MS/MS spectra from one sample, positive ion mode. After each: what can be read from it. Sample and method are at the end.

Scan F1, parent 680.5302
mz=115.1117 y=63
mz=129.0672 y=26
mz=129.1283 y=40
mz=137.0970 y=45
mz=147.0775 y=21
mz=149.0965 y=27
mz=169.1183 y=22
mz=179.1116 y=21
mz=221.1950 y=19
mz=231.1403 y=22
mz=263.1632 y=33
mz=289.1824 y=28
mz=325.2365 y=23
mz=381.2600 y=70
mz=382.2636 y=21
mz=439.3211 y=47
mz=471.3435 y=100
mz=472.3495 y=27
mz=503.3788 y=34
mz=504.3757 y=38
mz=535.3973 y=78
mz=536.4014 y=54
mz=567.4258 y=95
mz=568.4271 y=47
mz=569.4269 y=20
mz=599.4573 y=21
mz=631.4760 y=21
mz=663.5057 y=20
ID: Neutral losses: NH3 to 663.5057. Fragments with one fitting formula: 149.0965 C10H13O+, 137.0970 C9H13O+, 129.1283 C8H17O+. RT = 7.1 min

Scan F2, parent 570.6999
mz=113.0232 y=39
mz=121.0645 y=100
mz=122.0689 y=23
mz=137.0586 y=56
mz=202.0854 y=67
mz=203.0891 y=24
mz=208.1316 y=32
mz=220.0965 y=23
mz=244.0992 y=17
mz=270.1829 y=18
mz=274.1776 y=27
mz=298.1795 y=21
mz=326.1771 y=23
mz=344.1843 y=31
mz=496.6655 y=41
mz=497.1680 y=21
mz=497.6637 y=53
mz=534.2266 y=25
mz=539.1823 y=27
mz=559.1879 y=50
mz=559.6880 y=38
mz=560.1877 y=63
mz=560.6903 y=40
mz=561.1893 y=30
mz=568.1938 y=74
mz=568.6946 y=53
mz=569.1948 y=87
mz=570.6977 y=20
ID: Fragments with one fitting formula: 113.0232 C5H5O3+. RT = 7.1 min

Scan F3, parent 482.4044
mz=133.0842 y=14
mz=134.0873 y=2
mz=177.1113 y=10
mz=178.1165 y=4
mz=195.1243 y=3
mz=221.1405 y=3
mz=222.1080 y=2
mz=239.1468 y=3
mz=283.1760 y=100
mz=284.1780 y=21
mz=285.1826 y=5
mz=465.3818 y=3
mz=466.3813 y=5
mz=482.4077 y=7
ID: Ion C25H56NO7+, likely [M+NH4]+ of C25H52O7; structure open. A better scan would help confirm this. RT = 7.1 min.
Peak assignments: 482.4077 C25H56NO7+ precursor; 283.1760 C12H27O7+
Structure candidates for C25H52O7 [M+NH4]+, most likely first: CCCCCCCCCCCCCOCCOCCOCCOCCOCCOCCO 0.18; CCCCCCCCCCCC(C)OCCOCCOCCOCCOCCOCCO (in silico) 0.08; other 0.74

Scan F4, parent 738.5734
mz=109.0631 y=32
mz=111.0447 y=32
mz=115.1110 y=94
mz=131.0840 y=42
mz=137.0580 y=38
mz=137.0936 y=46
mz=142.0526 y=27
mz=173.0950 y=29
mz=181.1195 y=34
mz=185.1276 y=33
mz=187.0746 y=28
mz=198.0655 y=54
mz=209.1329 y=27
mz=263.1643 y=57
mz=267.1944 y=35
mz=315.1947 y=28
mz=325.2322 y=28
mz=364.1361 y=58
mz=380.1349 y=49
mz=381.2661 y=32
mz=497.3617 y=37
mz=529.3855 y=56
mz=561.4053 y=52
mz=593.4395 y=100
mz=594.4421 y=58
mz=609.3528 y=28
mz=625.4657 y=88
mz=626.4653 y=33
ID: Fragments with one fitting formula: 111.0447 C6H7O2+. RT = 7.2 min

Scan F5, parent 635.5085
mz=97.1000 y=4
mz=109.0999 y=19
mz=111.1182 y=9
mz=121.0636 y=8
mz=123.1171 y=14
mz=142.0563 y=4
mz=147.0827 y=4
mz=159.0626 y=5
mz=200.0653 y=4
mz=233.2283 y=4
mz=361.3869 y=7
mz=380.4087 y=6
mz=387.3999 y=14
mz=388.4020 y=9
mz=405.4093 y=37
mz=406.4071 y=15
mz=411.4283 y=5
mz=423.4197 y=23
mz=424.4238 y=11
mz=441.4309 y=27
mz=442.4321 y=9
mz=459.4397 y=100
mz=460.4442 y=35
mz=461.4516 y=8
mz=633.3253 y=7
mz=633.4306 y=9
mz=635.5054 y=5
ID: Ion C35H71O9+, likely [M+H]+ of C35H70O9; structure open. RT = 7.3 min.
Peak assignments: 635.5054 C35H71O9+ precursor; 459.4397 C28H59O4+; 441.4309 C28H57O3+; 423.4197 C28H55O2+; 123.1171 C9H15+; 121.0636 C8H9O+; 97.1000 C7H13+

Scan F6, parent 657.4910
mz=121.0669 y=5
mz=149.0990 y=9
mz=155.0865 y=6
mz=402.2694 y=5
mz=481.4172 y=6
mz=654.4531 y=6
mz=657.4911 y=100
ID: Composition C35H70NaO9+; not identified further. This ion alone may not settle the call. RT = 7.3 min

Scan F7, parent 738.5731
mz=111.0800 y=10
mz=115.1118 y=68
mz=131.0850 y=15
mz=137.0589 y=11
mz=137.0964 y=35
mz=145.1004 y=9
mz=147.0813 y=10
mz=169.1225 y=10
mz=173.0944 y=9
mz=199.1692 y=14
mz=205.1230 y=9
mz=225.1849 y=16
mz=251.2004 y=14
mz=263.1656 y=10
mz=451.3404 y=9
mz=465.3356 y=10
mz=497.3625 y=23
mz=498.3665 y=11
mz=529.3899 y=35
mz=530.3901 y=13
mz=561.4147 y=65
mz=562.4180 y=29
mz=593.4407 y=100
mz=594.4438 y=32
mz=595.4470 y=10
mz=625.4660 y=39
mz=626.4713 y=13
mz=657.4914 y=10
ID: Fragments with one fitting formula: 145.1004 C11H13+, 137.0964 C9H13O+, 131.0850 C10H11+. RT = 7.3 min

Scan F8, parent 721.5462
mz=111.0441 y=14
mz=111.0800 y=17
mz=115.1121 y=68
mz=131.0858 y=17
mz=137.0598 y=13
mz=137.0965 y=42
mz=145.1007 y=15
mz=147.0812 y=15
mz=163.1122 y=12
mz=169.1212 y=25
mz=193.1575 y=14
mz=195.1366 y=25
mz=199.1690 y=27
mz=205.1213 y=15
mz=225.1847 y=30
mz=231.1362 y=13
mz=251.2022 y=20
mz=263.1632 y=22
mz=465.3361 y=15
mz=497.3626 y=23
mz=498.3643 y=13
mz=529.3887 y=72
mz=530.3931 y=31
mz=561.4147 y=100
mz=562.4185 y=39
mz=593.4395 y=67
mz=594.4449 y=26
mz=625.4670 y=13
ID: Fragments with one fitting formula: 163.1122 C11H15O+, 145.1007 C11H13+, 137.0965 C9H13O+, 131.0858 C10H11+, 115.1121 C7H15O+. RT = 7.3 min

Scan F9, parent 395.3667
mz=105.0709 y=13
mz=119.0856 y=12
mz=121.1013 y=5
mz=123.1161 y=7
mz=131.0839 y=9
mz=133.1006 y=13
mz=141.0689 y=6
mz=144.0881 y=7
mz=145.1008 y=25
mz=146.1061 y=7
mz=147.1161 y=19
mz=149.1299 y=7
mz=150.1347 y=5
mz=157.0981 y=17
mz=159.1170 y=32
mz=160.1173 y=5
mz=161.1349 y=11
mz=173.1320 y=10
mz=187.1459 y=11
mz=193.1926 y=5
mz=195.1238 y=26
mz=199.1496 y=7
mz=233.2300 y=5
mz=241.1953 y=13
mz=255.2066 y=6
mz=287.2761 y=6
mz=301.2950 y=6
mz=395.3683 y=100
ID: Composition C29H47+; not identified further. RT = 7.4 min

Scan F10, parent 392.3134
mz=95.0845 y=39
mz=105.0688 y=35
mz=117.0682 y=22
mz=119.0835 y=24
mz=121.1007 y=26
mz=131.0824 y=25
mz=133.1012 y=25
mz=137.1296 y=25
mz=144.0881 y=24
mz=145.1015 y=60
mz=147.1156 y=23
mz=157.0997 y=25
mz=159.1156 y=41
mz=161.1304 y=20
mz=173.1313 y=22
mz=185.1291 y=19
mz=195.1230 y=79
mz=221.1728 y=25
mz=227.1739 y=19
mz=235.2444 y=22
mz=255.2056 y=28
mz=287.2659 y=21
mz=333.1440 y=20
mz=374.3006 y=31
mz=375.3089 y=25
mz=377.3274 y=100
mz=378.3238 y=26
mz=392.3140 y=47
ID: Ion formula probably C24H42NO3+. A better scan would help confirm this. Much of the strong signal is not assigned to this ion. RT = 7.4 min

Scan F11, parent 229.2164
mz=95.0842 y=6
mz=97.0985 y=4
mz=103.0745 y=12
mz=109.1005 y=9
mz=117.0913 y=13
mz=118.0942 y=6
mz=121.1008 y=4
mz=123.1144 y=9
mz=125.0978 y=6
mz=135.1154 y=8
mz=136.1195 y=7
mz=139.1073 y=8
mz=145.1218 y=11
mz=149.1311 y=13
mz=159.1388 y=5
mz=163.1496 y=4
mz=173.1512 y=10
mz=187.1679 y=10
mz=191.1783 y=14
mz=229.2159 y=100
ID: Composition C14H29O2+; not identified further. A better scan would help confirm this. RT = 7.5 min

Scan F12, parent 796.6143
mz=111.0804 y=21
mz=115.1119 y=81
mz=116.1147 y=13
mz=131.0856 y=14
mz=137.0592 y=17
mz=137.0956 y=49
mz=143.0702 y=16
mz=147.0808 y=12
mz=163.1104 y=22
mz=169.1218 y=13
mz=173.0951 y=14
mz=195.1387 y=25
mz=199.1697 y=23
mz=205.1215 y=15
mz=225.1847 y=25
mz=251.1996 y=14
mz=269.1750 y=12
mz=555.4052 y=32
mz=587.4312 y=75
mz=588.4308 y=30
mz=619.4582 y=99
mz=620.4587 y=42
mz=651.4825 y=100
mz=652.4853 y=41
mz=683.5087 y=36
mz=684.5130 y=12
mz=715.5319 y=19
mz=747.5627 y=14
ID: Fragments with one fitting formula: 131.0856 C10H11+. RT = 7.5 min

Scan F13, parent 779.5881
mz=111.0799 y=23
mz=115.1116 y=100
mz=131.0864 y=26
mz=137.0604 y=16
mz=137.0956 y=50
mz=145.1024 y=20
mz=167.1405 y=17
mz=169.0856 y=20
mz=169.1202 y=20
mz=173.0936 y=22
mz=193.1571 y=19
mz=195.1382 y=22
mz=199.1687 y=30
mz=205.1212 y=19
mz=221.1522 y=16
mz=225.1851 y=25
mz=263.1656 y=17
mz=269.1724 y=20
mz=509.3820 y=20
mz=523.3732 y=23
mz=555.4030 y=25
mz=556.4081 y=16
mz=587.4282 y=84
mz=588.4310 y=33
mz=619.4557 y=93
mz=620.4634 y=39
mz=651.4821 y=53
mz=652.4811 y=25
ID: Fragments with one fitting formula: 131.0864 C10H11+. RT = 7.5 min

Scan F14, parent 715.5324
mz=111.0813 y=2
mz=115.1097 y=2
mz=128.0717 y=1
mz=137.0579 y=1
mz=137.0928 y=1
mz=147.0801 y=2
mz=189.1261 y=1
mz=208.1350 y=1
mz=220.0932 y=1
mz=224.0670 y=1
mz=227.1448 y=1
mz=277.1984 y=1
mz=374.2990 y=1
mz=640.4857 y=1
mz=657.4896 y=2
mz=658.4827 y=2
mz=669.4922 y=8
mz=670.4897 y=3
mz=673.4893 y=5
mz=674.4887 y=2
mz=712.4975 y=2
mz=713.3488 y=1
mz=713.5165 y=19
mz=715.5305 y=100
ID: Neutral losses: C2H6O to 669.4922. Fragments with one fitting formula: 111.0813 C7H11O+. RT = 7.5 min

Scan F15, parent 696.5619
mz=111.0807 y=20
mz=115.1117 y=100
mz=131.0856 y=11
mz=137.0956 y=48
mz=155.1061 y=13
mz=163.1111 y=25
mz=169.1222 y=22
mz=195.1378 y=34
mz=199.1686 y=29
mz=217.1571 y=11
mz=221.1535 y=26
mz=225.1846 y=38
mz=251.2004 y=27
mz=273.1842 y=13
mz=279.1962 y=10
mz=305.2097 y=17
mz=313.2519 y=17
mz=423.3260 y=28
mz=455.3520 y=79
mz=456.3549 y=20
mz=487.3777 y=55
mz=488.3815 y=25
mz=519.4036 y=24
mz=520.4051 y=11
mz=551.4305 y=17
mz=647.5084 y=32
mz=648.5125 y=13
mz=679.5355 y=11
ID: Neutral losses: NH3 to 679.5355. Fragments with one fitting formula: 131.0856 C10H11+. RT = 7.6 min

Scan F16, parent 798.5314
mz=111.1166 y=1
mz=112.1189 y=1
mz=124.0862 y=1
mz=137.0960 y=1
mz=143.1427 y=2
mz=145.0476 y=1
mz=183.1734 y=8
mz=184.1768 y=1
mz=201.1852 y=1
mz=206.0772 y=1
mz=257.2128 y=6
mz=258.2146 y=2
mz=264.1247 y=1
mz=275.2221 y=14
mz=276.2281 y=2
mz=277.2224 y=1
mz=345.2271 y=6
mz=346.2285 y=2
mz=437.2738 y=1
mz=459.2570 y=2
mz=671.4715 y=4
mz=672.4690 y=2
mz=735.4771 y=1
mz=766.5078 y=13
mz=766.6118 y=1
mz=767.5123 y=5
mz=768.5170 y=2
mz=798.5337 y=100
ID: Neutral losses: CH4O to 766.5078. Fragments with one fitting formula: 124.0862 C6H10N3+, 111.1166 C8H15+. RT = 7.6 min

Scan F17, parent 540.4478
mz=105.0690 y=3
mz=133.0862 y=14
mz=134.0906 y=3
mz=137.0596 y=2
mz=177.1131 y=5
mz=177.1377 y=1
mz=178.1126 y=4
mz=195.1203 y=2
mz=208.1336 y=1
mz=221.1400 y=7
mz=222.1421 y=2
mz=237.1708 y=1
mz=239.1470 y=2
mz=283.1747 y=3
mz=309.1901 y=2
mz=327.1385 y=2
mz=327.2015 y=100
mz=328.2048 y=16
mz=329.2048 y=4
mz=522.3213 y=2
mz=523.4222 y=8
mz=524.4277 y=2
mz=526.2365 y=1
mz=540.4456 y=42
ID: Ion C28H62NO8+, likely [M+NH4]+ of C28H58O8; structure open. RT = 7.7 min.
Peak assignments: 540.4456 C28H62NO8+ precursor; 523.4222 C28H59O8+ (loss of NH3); 327.2015 C14H31O8+
Structure candidates for C28H58O8 [M+NH4]+, most likely first: CCCCCCCCCCCCCCOCCOCCOCCOCCOCCOCCOCCO 0.10; CCCCCCCCCCCCC(C)OCCOCCOCCOCCOCCOCCOCCO (in silico) 0.04; other 0.86

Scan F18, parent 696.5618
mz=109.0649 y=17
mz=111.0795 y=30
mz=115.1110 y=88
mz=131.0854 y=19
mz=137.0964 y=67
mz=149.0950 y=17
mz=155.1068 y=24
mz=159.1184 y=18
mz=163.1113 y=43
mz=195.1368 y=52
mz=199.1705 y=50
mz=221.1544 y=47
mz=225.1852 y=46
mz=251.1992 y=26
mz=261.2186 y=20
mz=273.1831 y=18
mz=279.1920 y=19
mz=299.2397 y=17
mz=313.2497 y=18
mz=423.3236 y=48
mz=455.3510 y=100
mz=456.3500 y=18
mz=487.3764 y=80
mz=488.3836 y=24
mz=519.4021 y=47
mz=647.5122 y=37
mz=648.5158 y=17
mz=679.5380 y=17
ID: Fragments with one fitting formula: 137.0964 C9H13O+, 131.0854 C10H11+. RT = 7.9 min

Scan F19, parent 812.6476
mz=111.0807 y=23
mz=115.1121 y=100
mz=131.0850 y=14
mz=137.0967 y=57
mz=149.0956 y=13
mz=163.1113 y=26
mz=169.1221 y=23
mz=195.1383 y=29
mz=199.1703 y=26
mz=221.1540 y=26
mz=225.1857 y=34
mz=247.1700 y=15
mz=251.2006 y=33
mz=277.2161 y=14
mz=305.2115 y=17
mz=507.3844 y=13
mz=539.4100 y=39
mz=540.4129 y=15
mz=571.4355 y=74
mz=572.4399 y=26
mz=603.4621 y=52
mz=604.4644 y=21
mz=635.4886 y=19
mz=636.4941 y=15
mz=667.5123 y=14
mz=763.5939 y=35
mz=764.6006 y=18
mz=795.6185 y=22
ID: Neutral losses: NH3 to 795.6185. Fragments with one fitting formula: 137.0967 C9H13O+, 131.0850 C10H11+, 115.1121 C7H15O+. RT = 8.0 min

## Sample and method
Species: Cyanobacteria
Instrument: maXis
Title: Cyanobacteria Plate 32 33 34
Repository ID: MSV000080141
